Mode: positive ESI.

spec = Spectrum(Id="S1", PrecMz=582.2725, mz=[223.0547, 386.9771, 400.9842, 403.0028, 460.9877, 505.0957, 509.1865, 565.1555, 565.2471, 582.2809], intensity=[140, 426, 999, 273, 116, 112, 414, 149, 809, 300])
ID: Tentative composition C33H36N5O5+. Some main peaks are unassigned, so the spectrum may be mixed. RT = 209 s

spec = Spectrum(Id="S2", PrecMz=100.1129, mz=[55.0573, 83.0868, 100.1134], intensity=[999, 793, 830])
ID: Ion formula C6H14N+; adduct and structure open. RT = 130 s

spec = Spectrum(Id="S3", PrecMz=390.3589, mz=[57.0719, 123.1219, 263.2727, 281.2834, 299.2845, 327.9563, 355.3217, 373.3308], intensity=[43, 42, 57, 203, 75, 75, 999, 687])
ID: C22H48NO4+; most likely C22H44O4 as [M+NH4]+. No structure assigned. Class: Glycerolipids. RT = 249 s.
Peak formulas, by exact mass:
  m/z 373.3308 C22H45O4+ loss of NH3
  m/z 355.3217 C22H43O3+ loss of H2O + NH3
  m/z 281.2834 C19H37O+

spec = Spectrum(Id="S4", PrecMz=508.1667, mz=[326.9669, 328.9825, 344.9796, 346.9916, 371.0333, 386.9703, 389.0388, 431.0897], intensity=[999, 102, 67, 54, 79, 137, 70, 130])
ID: No confident formula. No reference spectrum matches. RT = 141 s

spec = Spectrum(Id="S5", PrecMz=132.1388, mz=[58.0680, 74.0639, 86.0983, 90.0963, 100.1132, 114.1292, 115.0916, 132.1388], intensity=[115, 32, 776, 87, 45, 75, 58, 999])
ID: Ion formula C7H18NO+; adduct and structure open. This scan alone may not settle the call. RT = 182 s

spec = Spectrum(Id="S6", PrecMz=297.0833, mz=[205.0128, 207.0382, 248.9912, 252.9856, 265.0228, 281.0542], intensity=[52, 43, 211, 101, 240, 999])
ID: Likely siloxane background ion. RT = 120 s

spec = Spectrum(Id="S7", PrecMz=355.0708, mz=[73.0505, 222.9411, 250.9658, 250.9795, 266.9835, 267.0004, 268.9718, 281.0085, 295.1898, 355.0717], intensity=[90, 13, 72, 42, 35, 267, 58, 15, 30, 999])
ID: Likely siloxane background ion. RT = 182 s

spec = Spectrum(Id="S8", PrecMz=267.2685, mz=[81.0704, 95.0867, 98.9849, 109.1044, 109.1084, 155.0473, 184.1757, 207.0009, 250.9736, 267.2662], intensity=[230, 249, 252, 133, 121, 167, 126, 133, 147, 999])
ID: Small ions: 95.0867 C7H11+, 81.0704 C6H9+. No confident formula. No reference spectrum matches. RT = 213 s

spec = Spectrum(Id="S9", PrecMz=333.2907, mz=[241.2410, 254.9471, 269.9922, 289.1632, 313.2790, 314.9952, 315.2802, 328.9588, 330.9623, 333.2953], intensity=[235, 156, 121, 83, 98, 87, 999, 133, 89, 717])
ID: Losses from the precursor: H2O to 315.2802. Ranked ion formulas (unconfirmed): C21H37N2O+, score 0.87. Top candidate: [M+H]+ of C21H36N2O. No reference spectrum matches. RT = 164 s

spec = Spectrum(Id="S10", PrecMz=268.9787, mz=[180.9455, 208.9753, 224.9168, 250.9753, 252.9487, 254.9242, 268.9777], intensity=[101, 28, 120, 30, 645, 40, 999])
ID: Likely inorganic or metal-containing ion. RT = 174 s

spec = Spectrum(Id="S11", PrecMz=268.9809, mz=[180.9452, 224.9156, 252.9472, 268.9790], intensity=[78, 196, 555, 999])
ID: Likely inorganic or metal-containing ion. RT = 112 s

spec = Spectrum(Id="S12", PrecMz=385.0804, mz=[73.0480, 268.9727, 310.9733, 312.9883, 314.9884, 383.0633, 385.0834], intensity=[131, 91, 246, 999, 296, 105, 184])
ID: Likely inorganic or metal-containing ion. RT = 164 s

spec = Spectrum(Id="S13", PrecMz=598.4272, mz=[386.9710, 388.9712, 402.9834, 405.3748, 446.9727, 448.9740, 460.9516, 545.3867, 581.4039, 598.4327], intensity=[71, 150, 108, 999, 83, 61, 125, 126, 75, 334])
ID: Ranked ion formulas (unconfirmed): C40H56NO3+, score 0.40. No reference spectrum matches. RT = 225 s

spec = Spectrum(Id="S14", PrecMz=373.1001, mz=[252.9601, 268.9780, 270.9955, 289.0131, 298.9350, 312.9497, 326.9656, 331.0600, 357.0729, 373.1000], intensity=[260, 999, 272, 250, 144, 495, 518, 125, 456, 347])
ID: Likely metal adduct ion. RT = 177 s

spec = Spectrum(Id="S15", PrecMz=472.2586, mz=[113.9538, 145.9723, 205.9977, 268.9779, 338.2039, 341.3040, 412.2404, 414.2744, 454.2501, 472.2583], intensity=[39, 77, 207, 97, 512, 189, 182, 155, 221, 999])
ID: Losses from the precursor: H2O to 454.2501, C2H4O2 to 412.2404. No confident formula. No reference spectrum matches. RT = 214 s

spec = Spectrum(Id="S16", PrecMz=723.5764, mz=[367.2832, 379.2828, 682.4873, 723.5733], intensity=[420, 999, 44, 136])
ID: Ranked ion formulas (unconfirmed): C41H80NaO8+, score 0.21. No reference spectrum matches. RT = 186 s

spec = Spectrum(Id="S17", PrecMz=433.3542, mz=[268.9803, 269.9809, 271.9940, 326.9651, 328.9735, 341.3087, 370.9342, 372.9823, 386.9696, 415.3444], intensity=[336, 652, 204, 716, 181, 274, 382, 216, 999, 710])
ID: Tentative composition C24H49O6+. This scan alone may not settle the call. Some main peaks are unassigned, so the spectrum may be mixed. RT = 200 s

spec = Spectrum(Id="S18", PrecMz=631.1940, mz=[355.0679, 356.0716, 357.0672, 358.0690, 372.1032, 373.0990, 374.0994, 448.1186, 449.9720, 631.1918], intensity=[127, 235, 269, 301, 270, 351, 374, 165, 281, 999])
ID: No confident formula. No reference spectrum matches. RT = 237 s

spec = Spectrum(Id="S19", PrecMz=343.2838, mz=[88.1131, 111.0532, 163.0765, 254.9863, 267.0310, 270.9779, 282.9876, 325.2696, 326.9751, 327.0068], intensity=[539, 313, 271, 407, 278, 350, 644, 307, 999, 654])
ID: Small ions: 88.1131 C5H14N+. No confident formula. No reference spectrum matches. RT = 123 s

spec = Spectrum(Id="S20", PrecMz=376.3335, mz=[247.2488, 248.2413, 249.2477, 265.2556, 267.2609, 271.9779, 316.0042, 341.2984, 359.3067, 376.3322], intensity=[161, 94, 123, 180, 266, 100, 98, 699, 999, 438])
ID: Tentative composition C21H44NO4+. The selected precursor is its M+2 isotope peak. RT = 175 s

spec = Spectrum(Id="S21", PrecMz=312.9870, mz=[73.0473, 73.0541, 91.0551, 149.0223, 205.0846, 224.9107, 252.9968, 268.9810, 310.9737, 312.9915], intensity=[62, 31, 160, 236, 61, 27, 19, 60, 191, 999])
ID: Small ions: 91.0551 C7H7+. No confident formula. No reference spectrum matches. RT = 202 s

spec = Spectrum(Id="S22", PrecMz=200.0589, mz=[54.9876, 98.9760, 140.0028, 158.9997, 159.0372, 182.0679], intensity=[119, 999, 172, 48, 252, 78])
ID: Reads as calcium adduct ion (CaC7H14NO3+). RT = 264 s

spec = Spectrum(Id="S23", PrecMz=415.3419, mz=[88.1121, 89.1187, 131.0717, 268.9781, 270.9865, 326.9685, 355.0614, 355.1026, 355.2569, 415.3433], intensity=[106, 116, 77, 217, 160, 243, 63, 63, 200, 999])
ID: Tentative composition C24H47O5+. This ion alone may not settle the call. RT = 198 s

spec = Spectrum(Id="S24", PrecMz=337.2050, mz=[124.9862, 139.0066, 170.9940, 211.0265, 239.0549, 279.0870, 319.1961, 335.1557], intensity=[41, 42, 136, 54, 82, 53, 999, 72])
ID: Losses from the precursor: H2O to 319.1961. Ranked ion formulas (unconfirmed): C16H33O5S+, score 0.12; C19H30ClN2O+, score 0.09; C18H30N2O2P+, score 0.09. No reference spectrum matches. RT = 113 s

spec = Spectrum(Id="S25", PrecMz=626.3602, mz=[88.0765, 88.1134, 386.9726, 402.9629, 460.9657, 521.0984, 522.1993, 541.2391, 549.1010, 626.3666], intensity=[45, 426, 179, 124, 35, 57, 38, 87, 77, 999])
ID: Small ions: 88.1134 C5H14N+, 88.0765 C4H10NO+. No confident formula. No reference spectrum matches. RT = 179 s

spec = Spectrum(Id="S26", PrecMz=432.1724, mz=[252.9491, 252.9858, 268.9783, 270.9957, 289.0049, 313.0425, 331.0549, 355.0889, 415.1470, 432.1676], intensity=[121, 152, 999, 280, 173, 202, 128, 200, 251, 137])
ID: Losses from the precursor: NH3 to 415.1470. No confident formula. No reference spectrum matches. RT = 211 s

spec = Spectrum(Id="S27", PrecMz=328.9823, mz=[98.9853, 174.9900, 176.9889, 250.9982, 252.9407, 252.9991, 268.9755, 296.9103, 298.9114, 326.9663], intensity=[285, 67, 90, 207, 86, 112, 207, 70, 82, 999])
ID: Ranked ion formulas (unconfirmed): C10H11FKN2O3S2+, score 0.15. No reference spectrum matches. RT = 206 s

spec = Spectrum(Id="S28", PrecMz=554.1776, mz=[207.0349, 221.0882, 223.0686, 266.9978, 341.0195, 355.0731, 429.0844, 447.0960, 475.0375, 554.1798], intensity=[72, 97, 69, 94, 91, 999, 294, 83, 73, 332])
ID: Likely siloxane background ion. RT = 240 s

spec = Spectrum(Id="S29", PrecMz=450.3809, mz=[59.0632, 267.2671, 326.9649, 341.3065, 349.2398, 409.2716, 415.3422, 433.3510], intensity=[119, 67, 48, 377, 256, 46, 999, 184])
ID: Ranked ion formulas (unconfirmed): C24H52NO6+, score 0.22. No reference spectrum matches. RT = 201 s

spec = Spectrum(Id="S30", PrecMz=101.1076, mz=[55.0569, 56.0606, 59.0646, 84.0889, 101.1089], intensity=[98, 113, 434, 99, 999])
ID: Tentative composition C5H13N2+. May be an in-source fragment. RT = 174 s

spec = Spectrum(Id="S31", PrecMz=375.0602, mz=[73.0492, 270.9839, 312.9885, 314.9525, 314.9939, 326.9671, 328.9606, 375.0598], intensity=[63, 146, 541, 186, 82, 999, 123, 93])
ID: Likely inorganic or metal-containing ion. RT = 203 s

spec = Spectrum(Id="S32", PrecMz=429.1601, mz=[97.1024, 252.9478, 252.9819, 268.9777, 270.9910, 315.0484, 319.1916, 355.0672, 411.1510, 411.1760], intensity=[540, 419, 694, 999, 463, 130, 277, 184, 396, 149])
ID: Losses from the precursor: H2O to 411.1510. Small ions: 97.1024 C7H13+. No confident formula. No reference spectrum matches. RT = 132 s

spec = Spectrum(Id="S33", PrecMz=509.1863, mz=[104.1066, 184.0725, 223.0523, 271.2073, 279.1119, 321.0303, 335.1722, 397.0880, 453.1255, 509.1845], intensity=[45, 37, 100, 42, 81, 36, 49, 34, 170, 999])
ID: Losses from the precursor: C4H8 to 453.1255. Small ions: 104.1066 C5H14NO+. No confident formula. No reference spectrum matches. RT = 129 s

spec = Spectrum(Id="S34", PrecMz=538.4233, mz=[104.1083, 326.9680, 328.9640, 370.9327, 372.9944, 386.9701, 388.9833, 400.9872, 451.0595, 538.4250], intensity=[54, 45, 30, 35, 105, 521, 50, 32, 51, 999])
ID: Tentative composition C28H61NO6P+. RT = 232 s

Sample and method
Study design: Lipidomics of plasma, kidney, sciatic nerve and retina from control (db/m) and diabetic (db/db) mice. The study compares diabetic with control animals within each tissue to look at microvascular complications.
This injection: run type: pooled QC
Dataset: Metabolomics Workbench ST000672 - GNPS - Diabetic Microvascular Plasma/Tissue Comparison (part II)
